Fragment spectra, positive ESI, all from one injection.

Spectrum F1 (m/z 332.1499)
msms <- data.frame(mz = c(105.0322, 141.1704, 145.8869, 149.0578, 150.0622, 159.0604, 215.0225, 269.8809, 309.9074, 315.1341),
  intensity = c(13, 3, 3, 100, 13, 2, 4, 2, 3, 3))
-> Tentative composition C18H22NO5+. This scan alone may not settle the call. Much of the strong signal is not assigned to this ion. Elutes at 1.0 min.

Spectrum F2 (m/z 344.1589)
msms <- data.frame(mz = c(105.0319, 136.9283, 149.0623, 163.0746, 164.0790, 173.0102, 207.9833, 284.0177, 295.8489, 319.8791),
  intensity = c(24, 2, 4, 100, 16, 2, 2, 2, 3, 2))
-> Tentative composition C20H23O5+. What was isolated is the M+1 isotope of that ion. Elutes at 1.2 min.

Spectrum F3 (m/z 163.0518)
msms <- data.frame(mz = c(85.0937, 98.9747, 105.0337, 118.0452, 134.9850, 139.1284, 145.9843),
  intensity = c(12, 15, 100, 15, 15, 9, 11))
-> Tentative composition C11H8Na+. This ion alone may not settle the call. Elutes at 1.7 min.

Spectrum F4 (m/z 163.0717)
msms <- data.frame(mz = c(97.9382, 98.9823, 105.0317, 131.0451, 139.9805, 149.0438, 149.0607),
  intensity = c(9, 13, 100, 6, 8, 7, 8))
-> No confident match or formula. Elutes at 2.3 min.

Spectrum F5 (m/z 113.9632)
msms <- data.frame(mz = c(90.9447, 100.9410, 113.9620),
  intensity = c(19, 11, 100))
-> Reads as inorganic or metal-containing ion. This scan alone may not settle the call. Elutes at 2.4 min.

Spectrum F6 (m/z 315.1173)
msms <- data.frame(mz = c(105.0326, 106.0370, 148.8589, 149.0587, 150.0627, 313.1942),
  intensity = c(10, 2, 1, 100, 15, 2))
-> Ranked ion formulas (unconfirmed): C13H19N2O7+, score 0.10. Elutes at 4.1 min.

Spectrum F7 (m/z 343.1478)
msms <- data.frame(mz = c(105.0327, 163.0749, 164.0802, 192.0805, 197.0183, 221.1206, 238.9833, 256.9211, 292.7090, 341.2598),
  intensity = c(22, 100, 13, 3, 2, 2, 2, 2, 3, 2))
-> Ranked ion formulas (unconfirmed): C13H24N2NaO7+, score 0.08. Elutes at 4.2 min.

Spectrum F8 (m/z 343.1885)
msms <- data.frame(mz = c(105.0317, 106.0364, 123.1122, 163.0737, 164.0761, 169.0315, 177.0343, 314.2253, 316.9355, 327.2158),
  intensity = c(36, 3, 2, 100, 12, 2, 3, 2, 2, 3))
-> Ion formula C21H27O4+; adduct and structure open. This scan alone may not settle the call. Much of the strong signal is not assigned to this ion. Elutes at 4.3 min.

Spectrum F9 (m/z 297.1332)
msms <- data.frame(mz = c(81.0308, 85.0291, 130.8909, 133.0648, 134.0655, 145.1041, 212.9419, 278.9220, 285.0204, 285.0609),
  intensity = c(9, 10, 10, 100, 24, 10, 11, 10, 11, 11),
  ion = c(NA, "C4H5O2+", NA, "C9H9O+", NA, NA, NA, NA, NA, NA))
-> Tentative composition C15H21O6+. Elutes at 4.8 min.

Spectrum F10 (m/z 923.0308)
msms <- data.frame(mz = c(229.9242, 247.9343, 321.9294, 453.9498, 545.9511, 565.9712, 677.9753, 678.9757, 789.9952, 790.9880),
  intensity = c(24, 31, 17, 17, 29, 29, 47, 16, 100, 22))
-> Losses from the precursor: C5H8O4 to 790.9880. Elutes at 5.0 min.

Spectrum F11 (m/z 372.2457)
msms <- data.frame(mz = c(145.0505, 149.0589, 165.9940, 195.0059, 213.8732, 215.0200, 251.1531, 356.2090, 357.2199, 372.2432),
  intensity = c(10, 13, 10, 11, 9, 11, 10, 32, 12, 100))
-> Ion formula C25H30N3+; adduct and structure open. This scan alone may not settle the call. Elutes at 5.1 min.

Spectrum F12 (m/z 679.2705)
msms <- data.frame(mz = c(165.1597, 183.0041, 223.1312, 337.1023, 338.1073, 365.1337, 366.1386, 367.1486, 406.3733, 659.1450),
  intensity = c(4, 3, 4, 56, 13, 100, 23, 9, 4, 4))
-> Ranked ion formulas (unconfirmed): C32H43N2O14+, score 0.08. Elutes at 5.2 min.

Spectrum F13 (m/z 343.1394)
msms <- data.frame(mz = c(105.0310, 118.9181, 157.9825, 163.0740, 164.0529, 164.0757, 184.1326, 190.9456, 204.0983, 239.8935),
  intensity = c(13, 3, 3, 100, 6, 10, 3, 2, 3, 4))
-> Ranked ion formulas (unconfirmed): C17H19N4O4+, score 0.20. Elutes at 5.9 min.

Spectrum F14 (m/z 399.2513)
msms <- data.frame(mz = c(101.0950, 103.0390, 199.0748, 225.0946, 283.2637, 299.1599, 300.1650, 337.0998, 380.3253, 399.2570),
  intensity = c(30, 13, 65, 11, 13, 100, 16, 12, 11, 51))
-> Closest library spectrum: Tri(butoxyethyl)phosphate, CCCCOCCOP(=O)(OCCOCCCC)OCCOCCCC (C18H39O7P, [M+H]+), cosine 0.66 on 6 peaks; too weak to name it. Low-mass fragments fit 103.0390 C4H7O3+. Elutes at 6.0 min.

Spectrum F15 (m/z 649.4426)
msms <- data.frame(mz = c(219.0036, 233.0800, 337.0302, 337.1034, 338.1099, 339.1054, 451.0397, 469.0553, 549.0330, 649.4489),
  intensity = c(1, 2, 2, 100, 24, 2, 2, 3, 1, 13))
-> Ranked ion formulas (unconfirmed): C36H61N2O8+, score 0.14. Elutes at 6.4 min.

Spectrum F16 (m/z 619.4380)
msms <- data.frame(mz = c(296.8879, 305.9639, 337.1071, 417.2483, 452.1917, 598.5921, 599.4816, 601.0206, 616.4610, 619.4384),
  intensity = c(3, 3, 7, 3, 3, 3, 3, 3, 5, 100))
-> Tentative composition C31H64NaO10+. This ion alone may not settle the call. Elutes at 6.8 min.

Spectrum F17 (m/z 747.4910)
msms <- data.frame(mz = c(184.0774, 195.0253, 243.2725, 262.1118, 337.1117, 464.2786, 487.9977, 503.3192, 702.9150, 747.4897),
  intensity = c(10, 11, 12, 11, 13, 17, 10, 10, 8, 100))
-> A weak lead: PS 32:3, C38H68NO10P, [M+NH4]+. Elutes at 7.0 min.

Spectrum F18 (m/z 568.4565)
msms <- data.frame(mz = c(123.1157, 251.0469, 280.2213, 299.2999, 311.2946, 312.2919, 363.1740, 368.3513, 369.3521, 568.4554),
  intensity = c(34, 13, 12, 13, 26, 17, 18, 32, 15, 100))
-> Tentative composition C33H62NO6+. This scan alone may not settle the call. Elutes at 7.2 min.

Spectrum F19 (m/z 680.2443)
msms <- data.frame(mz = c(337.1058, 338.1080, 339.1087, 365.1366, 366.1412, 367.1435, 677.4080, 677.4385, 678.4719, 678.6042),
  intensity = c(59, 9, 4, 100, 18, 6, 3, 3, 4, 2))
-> Tentative composition C35H35N8O5S+. What was isolated is the M+1 isotope of that ion. Elutes at 7.3 min.

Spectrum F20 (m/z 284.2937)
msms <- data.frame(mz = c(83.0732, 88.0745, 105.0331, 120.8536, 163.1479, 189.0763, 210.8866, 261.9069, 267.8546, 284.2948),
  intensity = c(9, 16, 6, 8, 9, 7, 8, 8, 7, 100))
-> Ion formula C18H38NO+; adduct and structure open. This scan alone may not settle the call. Elutes at 7.4 min.

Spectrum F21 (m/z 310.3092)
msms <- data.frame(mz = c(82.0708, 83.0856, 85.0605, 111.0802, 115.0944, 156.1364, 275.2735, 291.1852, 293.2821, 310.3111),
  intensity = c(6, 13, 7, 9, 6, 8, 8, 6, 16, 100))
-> A weak lead: FA 20:1 amide, C20H39NO, [M+H]+. Elutes at 7.8 min.

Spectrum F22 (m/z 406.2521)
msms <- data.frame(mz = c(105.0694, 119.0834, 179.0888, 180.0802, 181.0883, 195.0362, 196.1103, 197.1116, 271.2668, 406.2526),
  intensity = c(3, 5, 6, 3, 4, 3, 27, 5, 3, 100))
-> Tentative composition C30H32N+. Elutes at 7.8 min.

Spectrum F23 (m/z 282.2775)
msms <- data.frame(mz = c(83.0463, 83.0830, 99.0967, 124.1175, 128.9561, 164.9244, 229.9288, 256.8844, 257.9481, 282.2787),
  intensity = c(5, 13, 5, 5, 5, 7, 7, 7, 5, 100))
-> Ion formula C18H36NO+; adduct and structure open. This scan alone may not settle the call. Elutes at 8.1 min.

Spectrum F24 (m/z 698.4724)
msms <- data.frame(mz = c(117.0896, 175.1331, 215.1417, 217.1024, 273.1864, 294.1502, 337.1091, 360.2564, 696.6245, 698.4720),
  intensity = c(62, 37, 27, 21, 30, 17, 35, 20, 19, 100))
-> No confident match or formula. Elutes at 8.1 min.

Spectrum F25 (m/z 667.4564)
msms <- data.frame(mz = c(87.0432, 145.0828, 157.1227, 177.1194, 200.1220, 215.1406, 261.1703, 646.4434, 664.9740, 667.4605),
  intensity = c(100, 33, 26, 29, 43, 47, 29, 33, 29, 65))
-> Low-mass fragments fit 157.1227 C9H17O2+, 87.0432 C4H7O2+. Elutes at 8.3 min.

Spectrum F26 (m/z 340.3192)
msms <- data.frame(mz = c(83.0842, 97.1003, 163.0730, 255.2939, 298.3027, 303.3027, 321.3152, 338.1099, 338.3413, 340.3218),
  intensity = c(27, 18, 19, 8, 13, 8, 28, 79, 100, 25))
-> Low-mass fragments fit 97.1003 C7H13+. Elutes at 8.4 min.

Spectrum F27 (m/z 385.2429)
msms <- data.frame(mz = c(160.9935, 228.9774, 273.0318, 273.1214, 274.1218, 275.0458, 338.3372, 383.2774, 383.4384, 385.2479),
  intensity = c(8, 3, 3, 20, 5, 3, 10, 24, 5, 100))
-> Unassigned. Elutes at 8.5 min.

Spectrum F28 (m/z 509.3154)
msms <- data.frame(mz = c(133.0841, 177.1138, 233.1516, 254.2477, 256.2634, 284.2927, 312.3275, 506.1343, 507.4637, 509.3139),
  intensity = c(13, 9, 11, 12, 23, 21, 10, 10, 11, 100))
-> Tentative composition C30H47NaO3P+. This ion alone may not settle the call. Elutes at 8.6 min.

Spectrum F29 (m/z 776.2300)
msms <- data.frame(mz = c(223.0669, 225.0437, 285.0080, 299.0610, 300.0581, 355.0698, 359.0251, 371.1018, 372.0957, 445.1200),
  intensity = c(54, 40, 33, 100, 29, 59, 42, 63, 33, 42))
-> Reads as siloxane background ion. This scan alone may not settle the call. Elutes at 9.0 min.

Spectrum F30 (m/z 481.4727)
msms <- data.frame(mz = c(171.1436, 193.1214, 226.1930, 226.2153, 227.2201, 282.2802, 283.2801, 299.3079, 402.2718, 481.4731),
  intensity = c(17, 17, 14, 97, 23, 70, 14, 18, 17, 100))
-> Ion formula C30H61N2O2+; adduct and structure open. This scan alone may not settle the call. Elutes at 9.1 min.

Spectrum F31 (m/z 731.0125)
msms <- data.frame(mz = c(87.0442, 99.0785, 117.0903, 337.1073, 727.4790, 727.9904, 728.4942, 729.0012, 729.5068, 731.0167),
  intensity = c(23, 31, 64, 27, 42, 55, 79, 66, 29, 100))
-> Low-mass fragments fit 87.0442 C4H7O2+. Elutes at 9.1 min.

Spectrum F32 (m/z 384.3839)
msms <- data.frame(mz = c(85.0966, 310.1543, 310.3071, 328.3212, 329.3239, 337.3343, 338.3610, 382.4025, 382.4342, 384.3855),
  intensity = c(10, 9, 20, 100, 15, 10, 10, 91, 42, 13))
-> Ion formula C24H50NO2+; adduct and structure open. Elutes at 9.1 min.

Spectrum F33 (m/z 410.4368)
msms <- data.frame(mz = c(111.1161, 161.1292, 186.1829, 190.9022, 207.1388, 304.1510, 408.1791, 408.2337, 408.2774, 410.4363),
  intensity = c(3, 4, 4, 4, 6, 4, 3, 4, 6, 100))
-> Tentative composition C27H56NO+. This scan alone may not settle the call. Elutes at 9.7 min.

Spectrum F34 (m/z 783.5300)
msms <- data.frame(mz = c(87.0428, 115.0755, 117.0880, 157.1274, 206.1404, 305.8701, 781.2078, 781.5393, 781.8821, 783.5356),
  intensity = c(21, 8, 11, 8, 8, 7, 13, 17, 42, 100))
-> Low-mass fragments fit 115.0755 C6H11O2+. Elutes at 9.7 min.

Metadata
Acquired on: maXis
Sample: run type: blank
Project: Danone fermentation study
